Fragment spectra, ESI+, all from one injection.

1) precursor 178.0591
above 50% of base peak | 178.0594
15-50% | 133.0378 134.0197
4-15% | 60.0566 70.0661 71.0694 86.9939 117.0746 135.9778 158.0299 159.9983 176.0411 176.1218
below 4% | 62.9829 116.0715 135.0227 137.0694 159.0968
Ion formula C6H9N3NaO2+; adduct and structure open. This ion alone may not settle the call. Elutes at 1.3 min.

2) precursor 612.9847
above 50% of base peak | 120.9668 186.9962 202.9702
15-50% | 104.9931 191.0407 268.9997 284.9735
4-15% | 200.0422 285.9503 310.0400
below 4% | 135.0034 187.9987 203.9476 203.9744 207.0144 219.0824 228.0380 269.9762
Reads as inorganic or metal-containing ion. Elutes at 1.3 min.

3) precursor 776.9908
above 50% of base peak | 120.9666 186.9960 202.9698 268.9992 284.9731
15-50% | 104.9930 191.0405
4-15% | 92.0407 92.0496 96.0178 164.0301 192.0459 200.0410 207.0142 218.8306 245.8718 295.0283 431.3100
Likely salt cluster ion: C16H27O20PNa9+. Elutes at 1.3 min.

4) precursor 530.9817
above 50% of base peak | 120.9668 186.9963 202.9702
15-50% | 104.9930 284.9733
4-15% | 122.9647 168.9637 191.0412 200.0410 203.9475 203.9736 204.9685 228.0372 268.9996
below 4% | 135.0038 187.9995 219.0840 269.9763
Reads as inorganic or metal-containing ion. Elutes at 1.3 min.

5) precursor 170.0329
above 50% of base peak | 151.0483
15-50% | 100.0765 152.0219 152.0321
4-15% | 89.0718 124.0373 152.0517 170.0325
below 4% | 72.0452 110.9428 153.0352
Best ion formula, uncertain: C4H9KN3O2+. This ion alone may not settle the call. Some main peaks are unassigned, so the spectrum may be mixed. Elutes at 1.3 min.

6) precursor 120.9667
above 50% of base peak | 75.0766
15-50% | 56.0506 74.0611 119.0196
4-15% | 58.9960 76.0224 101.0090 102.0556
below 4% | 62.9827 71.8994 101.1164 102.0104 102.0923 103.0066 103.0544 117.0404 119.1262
No formula scored well. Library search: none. Elutes at 1.3 min.

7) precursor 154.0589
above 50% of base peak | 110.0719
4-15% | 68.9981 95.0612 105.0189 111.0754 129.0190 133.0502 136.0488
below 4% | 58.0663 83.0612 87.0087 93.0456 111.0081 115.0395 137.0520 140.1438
Best ion formula, uncertain: C4H9N3NaO2+. A better scan would help confirm this. Elutes at 1.3 min.

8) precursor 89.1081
above 50% of base peak | 72.0818 [C4H10N+]
4-15% | 70.0661
below 4% | 73.0851
C4H13N2+; most likely C4H12N2 as [M+H]+. No structure assigned. Likely class: Organonitrogen compounds. Elutes at 1.3 min.
Structure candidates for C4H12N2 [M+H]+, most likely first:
21% Putrescine, NCCCCN
5% 1,1-Dimethylethylenediamine, CN(C)CCN
3% N-Ethylethylenediamine, CCNCCN
71% other

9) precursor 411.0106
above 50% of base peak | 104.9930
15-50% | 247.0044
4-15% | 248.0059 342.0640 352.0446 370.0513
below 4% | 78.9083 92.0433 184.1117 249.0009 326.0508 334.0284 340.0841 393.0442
Formula candidates: C11H13ClN4O9P+ (score 0.10, explains 65%). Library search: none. Elutes at 1.4 min.

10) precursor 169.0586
above 50% of base peak | 151.0483 [C5H8N2NaO2+]
15-50% | 100.0762 [C5H10NO+] 152.0218 152.0321 [C5H7NNaO3+] 169.0587 [precursor]
4-15% | 72.0817 [C4H10N+] 124.0374 [C4H7NNaO2+]
below 4% | 114.0351 133.1581 147.0979
Likely Glutamine, NC(=O)CCC(N)C(=O)O (C5H10N2O3, [M+Na]+). Likely class: Carboxylic acids and derivatives. Elutes at 1.4 min.
Structure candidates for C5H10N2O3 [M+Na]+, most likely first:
74% Glutamine, NC(=O)CCC(N)C(=O)O
26% other

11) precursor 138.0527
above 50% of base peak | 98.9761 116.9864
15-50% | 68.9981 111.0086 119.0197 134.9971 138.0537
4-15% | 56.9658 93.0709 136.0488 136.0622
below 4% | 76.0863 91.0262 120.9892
Ion formula C5H9NNaO2+; adduct and structure open. This ion alone may not settle the call. Some main peaks are unassigned, so the spectrum may be mixed. Elutes at 1.4 min.

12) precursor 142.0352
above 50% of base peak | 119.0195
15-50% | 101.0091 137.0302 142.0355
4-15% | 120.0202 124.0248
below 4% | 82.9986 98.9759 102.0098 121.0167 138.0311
Likely magnesium adduct ion: MgC4H8NO3+. Elutes at 1.4 min.

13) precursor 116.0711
above 50% of base peak | 72.0818 [C4H10N+]
15-50% | 70.0661 [C4H8N+] 100.1128
4-15% | 56.9659 71.0695 98.9762 101.0091 116.0710 [precursor]
below 4% | 73.0851 74.0611 74.0974 86.0973 100.0252 100.0764 101.0604
[M+H]+ of C5H9NO2; best candidate, uncertain: Proline, O=C(O)C1CCCN1. Elutes at 1.4 min.
Structure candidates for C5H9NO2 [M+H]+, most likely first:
60% Proline, O=C(O)C1CCCN1
5% 2-imino-3-methylbutanoic acid, CC(C)C(=N)C(=O)O
4% 2-iminopentanoic acid, CCCC(=N)C(=O)O
31% other

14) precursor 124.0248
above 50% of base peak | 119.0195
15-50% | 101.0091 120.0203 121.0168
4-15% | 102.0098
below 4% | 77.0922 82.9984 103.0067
Likely magnesium adduct ion: MgC4H6NO2+. A better scan would help confirm this. Elutes at 1.4 min.

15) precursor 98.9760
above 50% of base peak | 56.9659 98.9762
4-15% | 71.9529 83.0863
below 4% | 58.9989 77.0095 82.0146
Reads as inorganic or metal-containing ion. Elutes at 1.4 min.

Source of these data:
Source: Homo sapiens
Instrument: Q Exactive
Material: cultured cells
Data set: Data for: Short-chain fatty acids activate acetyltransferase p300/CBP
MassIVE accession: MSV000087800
